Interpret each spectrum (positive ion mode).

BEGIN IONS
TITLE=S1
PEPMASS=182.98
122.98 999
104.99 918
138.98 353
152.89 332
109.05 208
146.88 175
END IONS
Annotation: Reads as inorganic or metal-containing ion. Confidence 0.65. Eluted at 357 s. Energy setting: 35.

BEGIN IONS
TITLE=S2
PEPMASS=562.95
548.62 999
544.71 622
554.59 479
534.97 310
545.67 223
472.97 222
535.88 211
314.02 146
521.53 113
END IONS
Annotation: Reads as inorganic or metal-containing ion. Confidence 0.65. Eluted at 434 s. Energy setting: 35.

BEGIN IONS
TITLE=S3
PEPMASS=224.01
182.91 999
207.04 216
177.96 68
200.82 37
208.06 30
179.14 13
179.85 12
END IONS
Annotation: Reads as inorganic or metal-containing ion. Confidence 0.65. Eluted at 351 s. Energy setting: 35.

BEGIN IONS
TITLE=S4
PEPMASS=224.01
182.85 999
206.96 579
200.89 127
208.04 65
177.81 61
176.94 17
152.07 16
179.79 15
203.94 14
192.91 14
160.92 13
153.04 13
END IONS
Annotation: Reads as inorganic or metal-containing ion. Confidence 0.80. Eluted at 450 s. Energy setting: 35.

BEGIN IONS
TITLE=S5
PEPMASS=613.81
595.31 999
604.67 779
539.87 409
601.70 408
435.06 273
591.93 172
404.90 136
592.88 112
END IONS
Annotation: Reads as inorganic or metal-containing ion. Confidence 0.65. Eluted at 418 s. Energy setting: 35.

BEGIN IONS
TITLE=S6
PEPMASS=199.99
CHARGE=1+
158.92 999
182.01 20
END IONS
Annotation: Reads as inorganic or metal-containing ion. This scan alone may not settle the call. Confidence 0.78. Eluted at 413 s. Energy setting: 35.

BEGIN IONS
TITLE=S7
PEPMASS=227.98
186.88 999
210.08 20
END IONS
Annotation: Reads as inorganic or metal-containing ion. This scan alone may not settle the call. Confidence 0.78. Eluted at 464 s. Energy setting: 35.

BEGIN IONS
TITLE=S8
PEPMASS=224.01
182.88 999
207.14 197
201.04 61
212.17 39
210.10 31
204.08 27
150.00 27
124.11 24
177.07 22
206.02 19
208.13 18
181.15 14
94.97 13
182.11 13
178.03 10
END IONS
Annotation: Reads as inorganic or metal-containing ion. This scan alone may not settle the call. Confidence 0.78. The spectrum may be mixed. Eluted at 326 s. Energy setting: 35.

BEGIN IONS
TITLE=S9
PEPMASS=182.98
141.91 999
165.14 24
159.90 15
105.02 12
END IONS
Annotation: Reads as inorganic or metal-containing ion. Confidence 0.65. The spectrum may be mixed. Eluted at 409 s. Energy setting: 35.

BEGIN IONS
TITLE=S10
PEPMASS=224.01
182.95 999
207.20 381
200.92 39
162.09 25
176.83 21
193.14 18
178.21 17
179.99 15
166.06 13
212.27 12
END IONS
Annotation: Reads as inorganic or metal-containing ion. This scan alone may not settle the call. Confidence 0.78. Eluted at 478 s. Energy setting: 35.

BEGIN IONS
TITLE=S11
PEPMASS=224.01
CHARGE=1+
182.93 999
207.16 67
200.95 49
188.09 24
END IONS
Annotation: Reads as inorganic or metal-containing ion. Confidence 0.65. Eluted at 303 s. Energy setting: 35.

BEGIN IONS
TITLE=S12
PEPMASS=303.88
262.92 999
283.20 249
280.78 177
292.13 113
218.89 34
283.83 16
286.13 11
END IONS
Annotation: Reads as inorganic or metal-containing ion. Confidence 0.65. Eluted at 312 s. Energy setting: 35.

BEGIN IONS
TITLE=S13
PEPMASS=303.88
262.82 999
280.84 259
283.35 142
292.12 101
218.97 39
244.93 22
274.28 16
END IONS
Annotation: Reads as inorganic or metal-containing ion. Confidence 0.65. Eluted at 336 s. Energy setting: 35.

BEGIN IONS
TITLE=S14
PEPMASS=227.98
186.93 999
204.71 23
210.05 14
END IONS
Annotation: Reads as inorganic or metal-containing ion. This scan alone may not settle the call. Confidence 0.78. Eluted at 462 s. Energy setting: 35.

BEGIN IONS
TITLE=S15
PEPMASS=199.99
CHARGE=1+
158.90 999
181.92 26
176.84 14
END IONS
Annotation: Reads as inorganic or metal-containing ion. This scan alone may not settle the call. Confidence 0.78. Eluted at 438 s. Energy setting: 35.

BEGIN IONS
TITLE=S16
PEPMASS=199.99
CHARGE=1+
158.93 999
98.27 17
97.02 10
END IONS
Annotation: Reads as inorganic or metal-containing ion. This scan alone may not settle the call. Confidence 0.78. Eluted at 434 s. Energy setting: 35.

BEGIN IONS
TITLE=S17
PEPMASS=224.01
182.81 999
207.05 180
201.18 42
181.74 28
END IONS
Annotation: Reads as inorganic or metal-containing ion. This scan alone may not settle the call. Confidence 0.78. The spectrum may be mixed. Eluted at 452 s. Energy setting: 35.

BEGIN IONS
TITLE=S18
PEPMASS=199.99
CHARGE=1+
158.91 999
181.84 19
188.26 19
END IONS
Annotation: Reads as inorganic or metal-containing ion. This scan alone may not settle the call. Confidence 0.78. Eluted at 410 s. Energy setting: 35.

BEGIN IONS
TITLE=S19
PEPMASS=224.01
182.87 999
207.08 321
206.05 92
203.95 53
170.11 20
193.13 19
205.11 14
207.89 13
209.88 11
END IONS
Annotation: Reads as inorganic or metal-containing ion. This scan alone may not settle the call. Confidence 0.78. Eluted at 429 s. Energy setting: 35.

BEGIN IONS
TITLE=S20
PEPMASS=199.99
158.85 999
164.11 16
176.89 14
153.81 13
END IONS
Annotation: Reads as inorganic or metal-containing ion. Confidence 0.65. Eluted at 358 s. Energy setting: 35.

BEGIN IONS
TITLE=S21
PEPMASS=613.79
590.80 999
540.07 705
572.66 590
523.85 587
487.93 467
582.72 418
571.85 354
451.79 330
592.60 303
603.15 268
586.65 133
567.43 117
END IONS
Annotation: Reads as inorganic or metal-containing ion. Confidence 0.65. The spectrum may be mixed. Eluted at 324 s. Energy setting: 35.

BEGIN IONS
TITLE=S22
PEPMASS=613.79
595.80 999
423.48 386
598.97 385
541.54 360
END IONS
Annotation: Reads as inorganic or metal-containing ion. Confidence 0.65. The spectrum may be mixed. Eluted at 352 s. Energy setting: 35.

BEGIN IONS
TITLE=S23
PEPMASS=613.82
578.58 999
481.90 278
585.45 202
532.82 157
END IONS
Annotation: Reads as inorganic or metal-containing ion. Confidence 0.65. The spectrum may be mixed. Eluted at 416 s. Energy setting: 35.

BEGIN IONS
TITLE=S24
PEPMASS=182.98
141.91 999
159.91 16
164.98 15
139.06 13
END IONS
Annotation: Reads as inorganic or metal-containing ion. Confidence 0.65. Eluted at 380 s. Energy setting: 35.

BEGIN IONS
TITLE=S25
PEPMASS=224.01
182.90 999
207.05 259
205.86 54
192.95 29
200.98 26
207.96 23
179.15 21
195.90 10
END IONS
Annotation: Reads as inorganic or metal-containing ion. Confidence 0.65. The spectrum may be mixed. Eluted at 401 s. Energy setting: 35.

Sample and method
Listed for the study as a whole: food metagenome, blank sample
Acquired on: LTQ-FT (Thermo Fisher Scientific)
Sample: organism: food metagenome; food: Honey
Project: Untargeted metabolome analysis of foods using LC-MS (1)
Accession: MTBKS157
